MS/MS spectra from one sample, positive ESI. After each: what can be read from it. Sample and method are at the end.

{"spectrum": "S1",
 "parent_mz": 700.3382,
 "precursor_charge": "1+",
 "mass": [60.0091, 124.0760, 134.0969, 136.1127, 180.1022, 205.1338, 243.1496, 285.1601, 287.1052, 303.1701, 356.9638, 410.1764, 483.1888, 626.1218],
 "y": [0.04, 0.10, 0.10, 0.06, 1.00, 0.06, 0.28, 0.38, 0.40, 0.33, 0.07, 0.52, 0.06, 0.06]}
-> C35H50N5O8S+; most likely C35H49N5O8S as [M+H]+. No structure assigned. Class: Tetrapyrroles and derivatives. Confidence 0.90. RT 4.2 min.
Candidates for C35H49N5O8S [M+H]+, with the chance of each: CCC1=C(C)C(Cc2[nH]c(Cc3[nH]c(CC4NC(=O)C(C)=C4CC)c(C)c3CCC(=O)O)c(CCC(=O)NCCS(=O)(=O)O)c2C)NC1=O (in silico) 0.06; CCC1=C(C)C(Cc2[nH]c(Cc3[nH]c(CC4NC(=O)C(C)=C4CC)c(C)c3CCC(=O)NCCS(=O)(=O)O)c(CCC(=O)O)c2C)NC1=O (in silico) 0.05; not listed 0.89
Peak formulas, by exact mass: m/z 483.1888 C24H27N4O7+; m/z 303.1701 C17H23N2O3+; m/z 243.1496 C15H19N2O+; m/z 205.1338 C12H17N2O+; m/z 180.1022 C10H14NO2+; m/z 136.1127 C9H14N+; m/z 134.0969 C9H12N+; m/z 124.0760 C7H10NO+; m/z 60.0091 CH2NO2+

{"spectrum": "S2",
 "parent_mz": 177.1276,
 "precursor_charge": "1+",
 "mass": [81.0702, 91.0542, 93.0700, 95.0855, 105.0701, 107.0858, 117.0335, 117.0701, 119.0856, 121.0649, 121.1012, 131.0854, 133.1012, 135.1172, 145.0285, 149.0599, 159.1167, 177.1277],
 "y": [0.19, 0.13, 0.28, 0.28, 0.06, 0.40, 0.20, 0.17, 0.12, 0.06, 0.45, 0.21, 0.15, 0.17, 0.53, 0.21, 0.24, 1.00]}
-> Ion formula C12H17O+; adduct and structure open. Confidence 1.00. RT 4.7 min.
Peak formulas, by exact mass: m/z 177.1277 C12H17O+ precursor; m/z 159.1167 C12H15+ (loss of H2O); m/z 135.1172 C10H15+ (loss of C2H2O); m/z 133.1012 C10H13+ (loss of C2H4O); m/z 131.0854 C10H11+ (loss of C2H6O); m/z 121.1012 C9H13+ (loss of C3H4O); m/z 121.0649 C8H9O+ (loss of C4H8); m/z 119.0856 C9H11+ (loss of C3H6O); m/z 117.0701 C9H9+ (loss of C3H8O); m/z 107.0858 C8H11+ (loss of C4H6O); m/z 105.0701 C8H9+ (loss of C4H8O); m/z 95.0855 C7H11+ (loss of C5H6O); m/z 93.0700 C7H9+ (loss of C5H8O); m/z 91.0542 C7H7+ (loss of C5H10O); m/z 81.0702 C6H9+ (loss of C6H8O)

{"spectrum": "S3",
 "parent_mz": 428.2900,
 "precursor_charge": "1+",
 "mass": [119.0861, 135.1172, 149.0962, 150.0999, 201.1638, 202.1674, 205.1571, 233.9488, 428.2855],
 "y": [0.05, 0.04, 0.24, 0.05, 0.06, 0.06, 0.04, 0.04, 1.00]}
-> Fragments with one fitting formula: 149.0962 C10H13O+, 135.1172 C10H15+, 119.0861 C9H11+. Candidate ion formulas, none certain: C25H38N3O3+ (score 0.33, explains 90%). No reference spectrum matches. RT 6.4 min.

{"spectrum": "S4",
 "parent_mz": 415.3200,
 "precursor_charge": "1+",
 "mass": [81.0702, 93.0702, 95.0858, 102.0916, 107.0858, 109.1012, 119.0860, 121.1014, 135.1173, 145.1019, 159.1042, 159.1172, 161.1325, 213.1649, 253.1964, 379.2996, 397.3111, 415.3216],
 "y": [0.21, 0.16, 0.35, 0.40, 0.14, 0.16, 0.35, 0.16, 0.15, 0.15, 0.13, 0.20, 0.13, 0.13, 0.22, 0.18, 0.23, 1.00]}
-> Ion formula C27H43O3+; adduct and structure open. Confidence 0.96. RT 4.0 min.
Candidates for C27H42O3 [M+H]+, with the chance of each: CC(CO)CCC(=O)C(C)C1=CCC2C3CC=C4CC(O)CCC4(C)C3CCC12C 0.06; CC1=C(CC=C2CCCC3(C)C2CCC3C(C)C=CC(O)C2CC2)CC(O)CC1O 0.05; Pseudodiosgenin, CC1=C(CCC(C)CO)OC2CC3C4CC=C5CC(O)CCC5(C)C4CCC3(C)C12 0.04; C=C1C(=CC=C2CCCC3(C)C2CCC3C(C)C=CC(O)C(C)C)CC(O)CC1O 0.03; not listed 0.82
Peak formulas, by exact mass: m/z 415.3216 C27H43O3+ precursor; m/z 397.3111 C27H41O2+ (loss of H2O); m/z 379.2996 C27H39O+ (loss of 2 H2O); m/z 253.1964 C19H25+; m/z 213.1649 C16H21+; m/z 161.1325 C12H17+; m/z 159.1172 C12H15+; m/z 145.1019 C11H13+; m/z 135.1173 C10H15+; m/z 121.1014 C9H13+; m/z 119.0860 C9H11+; m/z 109.1012 C8H13+; m/z 107.0858 C8H11+; m/z 95.0858 C7H11+; m/z 93.0702 C7H9+; m/z 81.0702 C6H9+

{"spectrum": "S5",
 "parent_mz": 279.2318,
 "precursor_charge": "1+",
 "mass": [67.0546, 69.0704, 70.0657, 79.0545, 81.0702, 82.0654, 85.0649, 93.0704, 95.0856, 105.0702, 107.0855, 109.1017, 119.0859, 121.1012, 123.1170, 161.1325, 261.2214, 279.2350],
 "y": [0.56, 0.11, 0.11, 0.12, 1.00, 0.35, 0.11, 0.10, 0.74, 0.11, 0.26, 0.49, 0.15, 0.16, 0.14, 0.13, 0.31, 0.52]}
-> Precursor loses H2O to 261.2214. Fragments with one fitting formula: 161.1325 C12H17+, 123.1170 C9H15+, 121.1012 C9H13+, 119.0859 C9H11+, 109.1017 C8H13+, 107.0855 C8H11+, 105.0702 C8H9+, 95.0856 C7H11+, 93.0704 C7H9+, 85.0649 C5H9O+, 81.0702 C6H9+, 79.0545 C6H7+, 70.0657 C4H8N+, 69.0704 C5H9+, 67.0546 C5H7+. No confident formula. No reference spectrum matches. RT 3.9 min.

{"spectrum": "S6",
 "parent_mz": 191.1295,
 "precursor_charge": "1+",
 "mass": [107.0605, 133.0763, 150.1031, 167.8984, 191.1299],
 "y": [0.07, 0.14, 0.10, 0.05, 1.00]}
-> Ion formula probably C10H15N4+. Confidence 0.81. RT 11.8 min.
Peak formulas, by exact mass: m/z 191.1299 C10H15N4+ precursor; m/z 150.1031 C8H12N3+ (loss of C2H3N); m/z 133.0763 C8H9N2+ (loss of C2H6N2); m/z 107.0605 C6H7N2+ (loss of C4H8N2)

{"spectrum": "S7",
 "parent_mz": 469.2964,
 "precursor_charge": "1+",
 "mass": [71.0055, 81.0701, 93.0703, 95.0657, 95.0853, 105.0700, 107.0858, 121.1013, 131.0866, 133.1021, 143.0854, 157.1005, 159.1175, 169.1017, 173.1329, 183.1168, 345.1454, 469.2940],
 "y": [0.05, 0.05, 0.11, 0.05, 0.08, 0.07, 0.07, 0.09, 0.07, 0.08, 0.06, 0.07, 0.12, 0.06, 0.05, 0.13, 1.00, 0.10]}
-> Fragments with one fitting formula: 173.1329 C13H17+, 169.1017 C13H13+, 159.1175 C12H15+, 143.0854 C11H11+, 121.1013 C9H13+, 107.0858 C8H11+, 105.0700 C8H9+, 95.0853 C7H11+, 93.0703 C7H9+, 81.0701 C6H9+. No confident formula. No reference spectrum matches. RT 4.0 min.

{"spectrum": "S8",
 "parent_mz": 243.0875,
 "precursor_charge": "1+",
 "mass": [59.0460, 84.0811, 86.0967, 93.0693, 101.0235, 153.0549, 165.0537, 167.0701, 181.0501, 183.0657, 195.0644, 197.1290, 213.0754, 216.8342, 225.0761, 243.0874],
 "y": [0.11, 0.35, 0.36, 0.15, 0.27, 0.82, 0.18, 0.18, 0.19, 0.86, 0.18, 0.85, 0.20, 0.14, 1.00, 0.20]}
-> Precursor loses H2O to 225.0761, C2H4O2 to 183.0657. Fragments with one fitting formula: 153.0549 C8H9O3+, 101.0235 C4H5O3+, 93.0693 C7H9+, 84.0811 C5H10N+. Possible markers: 84.0811 (lysine or pipecolate immonium). No confident formula. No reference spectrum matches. RT 0.8 min.

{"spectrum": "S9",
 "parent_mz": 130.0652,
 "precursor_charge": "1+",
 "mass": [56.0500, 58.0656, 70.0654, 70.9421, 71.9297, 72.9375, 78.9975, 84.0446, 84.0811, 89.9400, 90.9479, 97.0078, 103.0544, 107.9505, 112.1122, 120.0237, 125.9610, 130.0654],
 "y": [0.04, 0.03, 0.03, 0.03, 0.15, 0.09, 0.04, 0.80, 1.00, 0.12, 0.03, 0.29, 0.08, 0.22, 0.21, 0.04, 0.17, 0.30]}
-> Ion formula probably C9H8N+. Possibly formed in the source. Much of the strong signal is not assigned to this ion. RT 0.7 min.

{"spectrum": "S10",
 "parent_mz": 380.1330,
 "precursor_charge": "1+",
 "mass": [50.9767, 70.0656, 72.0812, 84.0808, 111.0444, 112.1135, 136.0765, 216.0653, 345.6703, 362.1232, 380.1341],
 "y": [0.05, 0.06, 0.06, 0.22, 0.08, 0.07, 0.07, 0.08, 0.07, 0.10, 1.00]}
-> Precursor loses H2O to 362.1232. Candidate ion formulas, none certain: C18H22NO8+ (score 0.84, explains 74%). If C18H22NO8+: fragment formulas: 362.1232 C18H20NO7+, 216.0653 C12H10NO3+, 136.0765 C8H10NO+, 111.0444 C6H7O2+, 84.0808 C5H10N+, 72.0812 C4H10N+, 70.0656 C4H8N+. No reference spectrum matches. RT 0.5 min.

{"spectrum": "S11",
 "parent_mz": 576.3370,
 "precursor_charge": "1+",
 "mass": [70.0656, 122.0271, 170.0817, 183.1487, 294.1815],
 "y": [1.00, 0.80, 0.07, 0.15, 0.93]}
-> Fragments with one fitting formula: 170.0817 C8H12NO3+, 70.0656 C4H8N+. Possible markers: 70.0656 (proline immonium). No confident formula. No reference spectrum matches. RT 4.4 min.

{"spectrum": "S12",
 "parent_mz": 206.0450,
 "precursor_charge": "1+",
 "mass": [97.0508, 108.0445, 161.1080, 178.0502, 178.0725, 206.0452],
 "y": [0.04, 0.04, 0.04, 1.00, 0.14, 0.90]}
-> C10H8NO4+; most likely C10H7NO4 as [M+H]+. No structure assigned. Confidence 0.84. RT 1.1 min.
Candidates for C10H7NO4 [M+H]+, with the chance of each: xanthurenic acid, O=C(O)c1cc(O)c2cccc(O)c2n1 0.41; not listed 0.59
Peak formulas, by exact mass: m/z 206.0452 C10H8NO4+ precursor; m/z 178.0502 C9H8NO3+ (loss of CO); m/z 108.0445 C6H6NO+ (loss of C4H2O3)

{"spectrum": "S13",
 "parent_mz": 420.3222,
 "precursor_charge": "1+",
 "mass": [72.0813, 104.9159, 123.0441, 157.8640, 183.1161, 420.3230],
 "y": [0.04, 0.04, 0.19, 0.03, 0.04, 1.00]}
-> Fragments with one fitting formula: 123.0441 C7H7O2+, 72.0813 C4H10N+. No confident formula. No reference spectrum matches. RT 3.7 min.

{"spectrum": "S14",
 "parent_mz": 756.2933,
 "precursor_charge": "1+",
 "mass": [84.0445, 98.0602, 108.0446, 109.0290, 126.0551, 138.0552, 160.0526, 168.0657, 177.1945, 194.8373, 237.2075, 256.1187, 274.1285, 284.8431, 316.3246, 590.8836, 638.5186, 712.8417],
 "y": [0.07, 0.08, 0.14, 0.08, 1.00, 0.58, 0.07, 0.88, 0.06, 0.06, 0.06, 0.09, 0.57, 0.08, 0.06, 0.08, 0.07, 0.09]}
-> Fragments with one fitting formula: 168.0657 C8H10NO3+, 138.0552 C7H8NO2+, 126.0551 C6H8NO2+, 109.0290 C6H5O2+, 108.0446 C6H6NO+, 98.0602 C5H8NO+, 84.0445 C4H6NO+. No confident formula. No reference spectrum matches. RT 2.2 min.

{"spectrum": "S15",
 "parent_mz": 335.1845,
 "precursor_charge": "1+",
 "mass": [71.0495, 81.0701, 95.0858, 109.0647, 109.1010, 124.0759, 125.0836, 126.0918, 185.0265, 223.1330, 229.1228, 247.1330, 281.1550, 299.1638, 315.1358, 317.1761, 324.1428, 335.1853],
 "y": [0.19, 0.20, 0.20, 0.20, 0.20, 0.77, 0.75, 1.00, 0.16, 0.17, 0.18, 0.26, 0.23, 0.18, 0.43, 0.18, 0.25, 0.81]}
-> Precursor loses 2 H2O to 299.1638. Fragments with one fitting formula: 126.0918 C7H12NO+, 124.0759 C7H10NO+, 109.1010 C8H13+, 95.0858 C7H11+, 81.0701 C6H9+, 71.0495 C4H7O+. No confident formula. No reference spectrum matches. RT 3.9 min.

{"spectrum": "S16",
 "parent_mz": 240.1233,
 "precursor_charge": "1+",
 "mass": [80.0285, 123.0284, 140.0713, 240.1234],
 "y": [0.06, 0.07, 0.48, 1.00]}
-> C12H18NO4+; most likely C12H17NO4 as [M+H]+. No structure assigned. A better scan would help confirm this. Confidence 0.74. RT 2.2 min.
Candidates for C12H17NO4 [M+H]+, with the chance of each: CCC(C(=O)O)N1C(=O)C2CCCCC2C1=O 0.25; not listed 0.75
Peak formulas, by exact mass: m/z 240.1234 C12H18NO4+ precursor; m/z 140.0713 C7H10NO2+

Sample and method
Organism or sample type: Mus musculus
Instrument: Q Exactive
Latitude and longitude as deposited: 40.10 N, 107.25 W
Material: feces
Setting: chronic disruption of rhythms
Social defeat: SHC
Time: day 62
Treatment: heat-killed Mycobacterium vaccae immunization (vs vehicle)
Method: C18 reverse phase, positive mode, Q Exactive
Strain: C57BL/6N
Dataset: ONR Primary - Stool
Keywords: GNPS, stool, sleep, metabolomics
